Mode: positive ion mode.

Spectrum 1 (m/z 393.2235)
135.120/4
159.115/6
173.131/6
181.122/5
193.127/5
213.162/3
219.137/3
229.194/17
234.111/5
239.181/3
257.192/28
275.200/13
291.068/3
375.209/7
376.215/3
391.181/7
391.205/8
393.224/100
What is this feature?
Ion formula probably C20H34NaO6+. Estimated probability 0.87. Retention time: 4.1 min.
Peak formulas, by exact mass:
181.122 C11H17O2+
219.137 C12H20NaO2+
239.181 C18H23+
257.192 C18H25O+
393.224 C20H34NaO6+ (precursor)
Ranked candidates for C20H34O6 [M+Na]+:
6-keto-PGF1a, CCCCCC(O)C=CC1C(O)CC(O)C1CC(=O)CCCCC(=O)O, p=0.10
TXB2, CCCCCC(O)C=CC1OC(O)CC(O)C1CC=CCCCC(=O)O, p=0.06
none of these, p=0.84

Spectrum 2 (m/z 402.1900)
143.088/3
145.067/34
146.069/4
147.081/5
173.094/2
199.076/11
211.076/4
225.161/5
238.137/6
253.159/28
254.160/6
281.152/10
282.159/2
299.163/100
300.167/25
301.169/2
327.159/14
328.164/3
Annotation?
Ion formula probably C22H28NO6+. This scan alone may not settle the call. Retention time: 4.1 min.

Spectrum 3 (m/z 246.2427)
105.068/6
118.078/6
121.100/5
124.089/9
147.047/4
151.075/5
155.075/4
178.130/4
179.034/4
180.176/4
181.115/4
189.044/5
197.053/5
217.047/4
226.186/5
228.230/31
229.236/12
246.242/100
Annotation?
Composition C14H32NO2+; not identified further. This scan alone may not settle the call. Retention time: 4.3 min.

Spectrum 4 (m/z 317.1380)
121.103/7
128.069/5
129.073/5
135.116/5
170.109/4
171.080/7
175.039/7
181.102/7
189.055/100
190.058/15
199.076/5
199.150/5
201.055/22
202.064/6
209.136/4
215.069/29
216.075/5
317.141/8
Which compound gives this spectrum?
Ion C18H21O5+, likely [M+H]+ of C18H20O5; structure open. Estimated probability 0.82. Retention time: 4.3 min.
Peak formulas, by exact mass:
171.080 C12H11O+
175.039 C10H7O3+
181.102 C14H13+
189.055 C11H9O3+
199.076 C13H11O2+
199.150 C15H19+
201.055 C12H9O3+
317.141 C18H21O5+ (precursor)
Ranked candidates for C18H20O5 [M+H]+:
CC1(C(=O)O)CCCC2(C)c3ccc(C(=O)O)cc3C(=O)CC12 (in silico), p=0.15
none of these, p=0.85

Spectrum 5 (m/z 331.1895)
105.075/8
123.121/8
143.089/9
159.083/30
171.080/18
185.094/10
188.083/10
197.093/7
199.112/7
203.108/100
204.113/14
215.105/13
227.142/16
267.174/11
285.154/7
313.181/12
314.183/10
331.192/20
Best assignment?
Ion C20H27O4+, likely [M+H]+ of C20H26O4; structure open. Estimated probability 0.80. Retention time: 4.6 min.
Peak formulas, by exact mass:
171.080 C12H11O+
199.112 C14H15O+
203.108 C13H15O2+
313.181 C20H25O3+ (H2O lost)
331.192 C20H27O4+ (precursor)

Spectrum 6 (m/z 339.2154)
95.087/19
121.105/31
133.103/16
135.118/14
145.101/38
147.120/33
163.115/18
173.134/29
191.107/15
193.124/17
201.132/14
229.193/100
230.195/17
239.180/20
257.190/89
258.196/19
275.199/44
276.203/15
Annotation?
Composition C19H31O5+; not identified further. This scan alone may not settle the call. Retention time: 4.6 min.

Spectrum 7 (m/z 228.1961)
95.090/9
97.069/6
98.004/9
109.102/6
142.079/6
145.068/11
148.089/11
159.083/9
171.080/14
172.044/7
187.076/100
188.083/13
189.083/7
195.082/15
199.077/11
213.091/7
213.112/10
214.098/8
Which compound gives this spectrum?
Ion formula probably C13H26NO2+. This scan alone may not settle the call. Much of the strong signal is not assigned to this ion. Retention time: 4.6 min.

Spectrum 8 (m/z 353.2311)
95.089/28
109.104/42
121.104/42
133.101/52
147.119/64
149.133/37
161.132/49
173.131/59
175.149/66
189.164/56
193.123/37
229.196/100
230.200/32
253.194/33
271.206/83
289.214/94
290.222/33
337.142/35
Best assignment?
Ion formula probably C20H33O5+. Another ion of the same compound would help confirm this. Retention time: 4.7 min.

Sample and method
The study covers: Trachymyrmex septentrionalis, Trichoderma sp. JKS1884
Acquired on: maXis
Study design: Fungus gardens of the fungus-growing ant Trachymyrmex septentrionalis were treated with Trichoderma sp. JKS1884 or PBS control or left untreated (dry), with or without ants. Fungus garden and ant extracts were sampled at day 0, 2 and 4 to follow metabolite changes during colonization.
Time: day 2
Extract: dichloromethane:methanol 2:1
Treatment: untreated (dry)
Material: fungus garden
Project: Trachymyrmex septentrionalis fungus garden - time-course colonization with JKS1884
Keywords: Fungal garden, Ants, Trachymyrmex septentrionalis, Fungus-growing ants, Trichoderma sp.
Accession: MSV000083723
